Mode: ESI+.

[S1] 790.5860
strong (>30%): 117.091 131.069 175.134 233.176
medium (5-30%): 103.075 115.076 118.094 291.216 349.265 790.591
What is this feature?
[M+NH4]+ of C39H80O14; best candidate, uncertain: CC(O)COC(C)COC(C)COC(C)COC(C)COC(C)COC(C)COC(C)COC(C)COC(C)COC(C)COC(C)COC(C)CO. A better scan would help confirm this. It comes off at 381 s.
Candidates for C39H80O14 [M+NH4]+, with the chance of each: CC(O)COC(C)COC(C)COC(C)COC(C)COC(C)COC(C)COC(C)COC(C)COC(C)COC(C)COC(C)COC(C)CO 0.65; other 0.35
Fragment ions: 103.075 C5H11O2+; 115.076 C6H11O2+; 117.091 C6H13O2+; 131.069 C6H11O3+; 175.134 C9H19O3+; 233.176 C12H25O4+; 291.216 C15H31O5+; 790.591 C39H84NO14+ precursor

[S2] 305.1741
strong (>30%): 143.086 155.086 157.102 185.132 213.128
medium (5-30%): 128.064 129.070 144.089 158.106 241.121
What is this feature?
Tentative composition C18H25O4+. A better scan would help confirm this. It comes off at 391 s.
Fragment ions: 129.070 C10H9+; 143.086 C11H11+; 155.086 C12H11+; 157.102 C12H13+; 185.132 C14H17+; 213.128 C15H17O+; 241.121 C16H17O2+

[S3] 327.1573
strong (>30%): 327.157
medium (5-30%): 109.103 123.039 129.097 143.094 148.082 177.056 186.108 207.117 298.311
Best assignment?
Tentative composition C18H24NaO4+. Another ion of the same compound would help confirm this. It comes off at 393 s.

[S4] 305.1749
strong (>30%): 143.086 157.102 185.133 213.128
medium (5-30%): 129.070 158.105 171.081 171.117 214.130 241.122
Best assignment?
Tentative composition C18H25O4+. A better scan would help confirm this. It comes off at 393 s.
Fragment ions: 129.070 C10H9+; 143.086 C11H11+; 157.102 C12H13+; 171.081 C12H11O+; 171.117 C13H15+; 185.133 C14H17+; 213.128 C15H17O+; 241.122 C16H17O2+

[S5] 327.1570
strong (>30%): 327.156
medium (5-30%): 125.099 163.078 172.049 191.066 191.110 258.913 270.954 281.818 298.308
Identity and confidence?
Tentative composition C18H24NaO4+. Another ion of the same compound would help confirm this. It comes off at 395 s.

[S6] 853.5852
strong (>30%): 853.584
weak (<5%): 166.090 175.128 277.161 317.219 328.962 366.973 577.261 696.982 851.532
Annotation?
Tentative composition C42H86NaO15+. Another ion of the same compound would help confirm this. It comes off at 396 s.

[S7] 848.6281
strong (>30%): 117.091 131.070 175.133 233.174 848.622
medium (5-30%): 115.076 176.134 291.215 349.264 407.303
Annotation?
[M+NH4]+ of C42H86O15, probably CC(O)COC(C)COC(C)COC(C)COC(C)COC(C)COC(C)COC(C)COC(C)COC(C)COC(C)COC(C)COC(C)COC(C)CO. It comes off at 398 s.
Candidates for C42H86O15 [M+NH4]+, with the chance of each: CC(O)COC(C)COC(C)COC(C)COC(C)COC(C)COC(C)COC(C)COC(C)COC(C)COC(C)COC(C)COC(C)COC(C)CO 0.71; other 0.29
Fragment ions: 115.076 C6H11O2+; 117.091 C6H13O2+; 131.070 C6H11O3+; 175.133 C9H19O3+; 233.174 C12H25O4+; 291.215 C15H31O5+; 407.303 C21H43O7+; 848.622 C42H90NO15+ precursor

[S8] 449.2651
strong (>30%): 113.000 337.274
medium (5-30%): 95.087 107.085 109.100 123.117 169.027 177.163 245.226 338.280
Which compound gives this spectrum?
Likely CCCCCC=CCC=CCCCCCCCC(=O)OCC(O)COP(=O)(O)OC or a close isomer (C22H41O7P, [M+H]+). Class: Glycerophospholipids. It comes off at 411 s.
Candidates for C22H41O7P [M+H]+, with the chance of each: CCCCCC=CCC=CCCCCCCCC(=O)OCC(O)COP(=O)(O)OC 0.71; other 0.29
Fragment ions: 95.087 C7H11+; 107.085 C8H11+; 113.000 CH6O4P+; 123.117 C9H15+; 169.027 C4H10O5P+; 177.163 C13H21+; 245.226 C18H29+; 337.274 C21H37O3+

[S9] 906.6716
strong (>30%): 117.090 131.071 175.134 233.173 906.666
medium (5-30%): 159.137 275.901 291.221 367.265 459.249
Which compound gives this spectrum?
Tentative composition C45H96NO16+. It comes off at 417 s.
Fragment ions: 117.090 C6H13O2+; 131.071 C6H11O3+; 175.134 C9H19O3+; 233.173 C12H25O4+; 367.265 C25H35O2+; 906.666 C45H96NO16+ precursor

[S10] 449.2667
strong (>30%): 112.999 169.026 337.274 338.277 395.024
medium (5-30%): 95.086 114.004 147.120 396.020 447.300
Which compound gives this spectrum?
Likely CCCCCC=CCC=CCCCCCCCC(=O)OCC(O)COP(=O)(O)OC or a close isomer (C22H41O7P, [M+H]+). Some main peaks are unassigned, so the spectrum may be mixed. It comes off at 421 s.

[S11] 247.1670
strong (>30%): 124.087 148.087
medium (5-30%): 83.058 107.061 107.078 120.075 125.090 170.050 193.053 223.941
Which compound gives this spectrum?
Tentative composition C12H19N6+. The call may need more than this one scan. It comes off at 436 s.
Fragment ions: 107.061 C6H7N2+; 124.087 C6H10N3+; 148.087 C8H10N3+

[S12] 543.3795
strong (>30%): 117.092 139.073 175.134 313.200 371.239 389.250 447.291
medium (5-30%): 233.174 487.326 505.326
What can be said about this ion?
Low-mass fragments fit 117.092 C6H13O2+. No confident formula. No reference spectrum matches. It comes off at 462 s.

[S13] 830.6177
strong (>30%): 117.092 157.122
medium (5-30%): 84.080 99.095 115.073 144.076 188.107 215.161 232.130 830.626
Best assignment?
Low-mass fragments fit 144.076 C5H10N3O2+, 84.080 C5H10N+. Commonly read as 84.080 (lysine or pipecolate immonium), though other structures fit. No confident formula. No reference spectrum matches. It comes off at 467 s.

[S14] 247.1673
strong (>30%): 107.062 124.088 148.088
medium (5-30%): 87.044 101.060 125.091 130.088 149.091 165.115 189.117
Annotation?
Tentative composition C12H19N6+. A better scan would help confirm this. Some main peaks are unassigned, so the spectrum may be mixed. It comes off at 468 s.

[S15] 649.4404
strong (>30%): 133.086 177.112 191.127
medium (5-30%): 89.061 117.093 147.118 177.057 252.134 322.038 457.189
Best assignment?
Low-mass fragments fit 147.118 C11H15+, 89.061 C4H9O2+. Commonly read as 89.061 (polyethylene glycol unit), though other structures fit. No confident formula. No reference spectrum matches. It comes off at 469 s.

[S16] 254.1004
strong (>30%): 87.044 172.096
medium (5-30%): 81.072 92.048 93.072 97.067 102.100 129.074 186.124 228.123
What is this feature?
Precursor loses C6H10O5 to 92.048. Low-mass fragments fit 87.044 C4H7O2+. Formula candidates: C12H16NO5+ (score 0.10, explains 28%). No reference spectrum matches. It comes off at 478 s.

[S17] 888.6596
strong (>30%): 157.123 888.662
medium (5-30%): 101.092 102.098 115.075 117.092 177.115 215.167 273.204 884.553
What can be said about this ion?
Low-mass fragments fit 117.092 C6H13O2+. No confident formula. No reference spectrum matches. It comes off at 480 s.

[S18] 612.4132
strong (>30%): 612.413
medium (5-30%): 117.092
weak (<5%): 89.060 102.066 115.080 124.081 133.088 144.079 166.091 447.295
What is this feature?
Low-mass fragments fit 117.092 C6H13O2+, 89.060 C4H9O2+. Commonly read as 89.060 (polyethylene glycol unit), though other structures fit. No confident formula. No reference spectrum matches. It comes off at 492 s.

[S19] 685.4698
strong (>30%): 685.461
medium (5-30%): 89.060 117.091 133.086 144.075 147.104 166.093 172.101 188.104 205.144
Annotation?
Low-mass fragments fit 89.060 C4H9O2+. Commonly read as 89.060 (polyethylene glycol unit), though other structures fit. No confident formula. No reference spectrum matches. It comes off at 501 s.

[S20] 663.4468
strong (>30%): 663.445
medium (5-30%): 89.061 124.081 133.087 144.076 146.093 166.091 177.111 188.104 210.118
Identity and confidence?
Low-mass fragments fit 144.076 C5H10N3O2+, 89.061 C4H9O2+. Commonly read as 89.061 (polyethylene glycol unit), though other structures fit. No confident formula. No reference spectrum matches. It comes off at 504 s.

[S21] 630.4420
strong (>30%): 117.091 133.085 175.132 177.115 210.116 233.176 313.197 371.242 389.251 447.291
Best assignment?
No confident formula. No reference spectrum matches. It comes off at 507 s.

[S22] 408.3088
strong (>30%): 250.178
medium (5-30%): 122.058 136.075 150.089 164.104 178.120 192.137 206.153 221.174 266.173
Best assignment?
Tentative composition C24H42NO4+. A better scan would help confirm this. It comes off at 515 s.
Fragment ions: 136.075 C8H10NO+; 192.137 C12H18NO+; 206.153 C13H20NO+; 221.174 C11H25O4+

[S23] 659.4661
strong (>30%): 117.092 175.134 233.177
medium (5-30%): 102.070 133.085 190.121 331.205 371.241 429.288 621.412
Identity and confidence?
Low-mass fragments fit 117.092 C6H13O2+. No confident formula. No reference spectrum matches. It comes off at 521 s.

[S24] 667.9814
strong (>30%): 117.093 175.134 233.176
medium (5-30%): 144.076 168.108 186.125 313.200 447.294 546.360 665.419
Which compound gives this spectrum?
Low-mass fragments fit 144.076 C5H10N3O2+. No confident formula. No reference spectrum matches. It comes off at 523 s.

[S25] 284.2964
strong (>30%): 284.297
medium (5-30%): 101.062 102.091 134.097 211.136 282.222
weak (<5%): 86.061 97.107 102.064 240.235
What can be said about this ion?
Tentative composition C18H38NO+. A better scan would help confirm this. It comes off at 525 s.

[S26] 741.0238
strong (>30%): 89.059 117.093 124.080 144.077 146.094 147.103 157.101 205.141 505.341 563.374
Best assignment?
Low-mass fragments fit 89.059 C4H9O2+. Commonly read as 89.059 (polyethylene glycol unit), though other structures fit. No confident formula. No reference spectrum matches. It comes off at 531 s.

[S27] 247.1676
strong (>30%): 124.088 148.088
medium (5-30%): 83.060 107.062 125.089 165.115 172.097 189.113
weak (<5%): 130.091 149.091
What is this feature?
Tentative composition C12H19N6+. It comes off at 532 s.
Fragment ions: 83.060 C4H7N2+; 107.062 C6H7N2+; 124.088 C6H10N3+; 148.088 C8H10N3+; 165.115 C8H13N4+; 189.113 C10H13N4+

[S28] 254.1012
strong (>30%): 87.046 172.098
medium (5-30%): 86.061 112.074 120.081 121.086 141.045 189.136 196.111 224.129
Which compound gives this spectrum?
Tentative composition C12H16NO5+. A better scan would help confirm this. It comes off at 534 s.

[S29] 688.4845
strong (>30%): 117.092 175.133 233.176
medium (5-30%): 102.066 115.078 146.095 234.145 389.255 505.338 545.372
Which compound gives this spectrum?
Low-mass fragments fit 117.092 C6H13O2+. No confident formula. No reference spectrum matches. It comes off at 536 s.

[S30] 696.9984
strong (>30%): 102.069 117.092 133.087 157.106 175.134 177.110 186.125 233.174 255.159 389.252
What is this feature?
Low-mass fragments fit 117.092 C6H13O2+. No confident formula. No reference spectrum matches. It comes off at 536 s.

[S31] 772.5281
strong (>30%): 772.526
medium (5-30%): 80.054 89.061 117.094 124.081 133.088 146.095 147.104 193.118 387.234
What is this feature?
Low-mass fragments fit 89.061 C4H9O2+. Commonly read as 89.061 (polyethylene glycol unit), though other structures fit. No confident formula. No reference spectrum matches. It comes off at 546 s.

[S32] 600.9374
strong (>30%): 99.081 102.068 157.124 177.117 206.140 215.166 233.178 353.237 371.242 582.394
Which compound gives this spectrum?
Low-mass fragments fit 157.124 C9H17O2+. No confident formula. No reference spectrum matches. It comes off at 552 s.

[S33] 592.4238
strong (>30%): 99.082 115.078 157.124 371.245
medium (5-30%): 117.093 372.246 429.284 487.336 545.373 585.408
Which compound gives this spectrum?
Low-mass fragments fit 157.124 C9H17O2+, 99.082 C6H11O+. No confident formula. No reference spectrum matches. It comes off at 552 s.

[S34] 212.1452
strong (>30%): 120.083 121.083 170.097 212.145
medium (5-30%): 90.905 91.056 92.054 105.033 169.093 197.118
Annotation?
Precursor loses C3H9NO2 to 121.083. Low-mass fragments fit 170.097 C12H12N+. No confident formula. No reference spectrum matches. It comes off at 560 s.

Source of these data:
Sample origin: Zea mays
Instrument: maXis
Preparation in this study: Rhizosphere extracted with 80% methanol; maXis QTOF, C18 column, positive mode, 5 µL injection.
Material: maize rhizosphere
Extract: 80% methanol
Method: C18 column, positive mode, maXis
Treatment: LB only (control)
Data set: 2015 10 05 BacilliInteractions
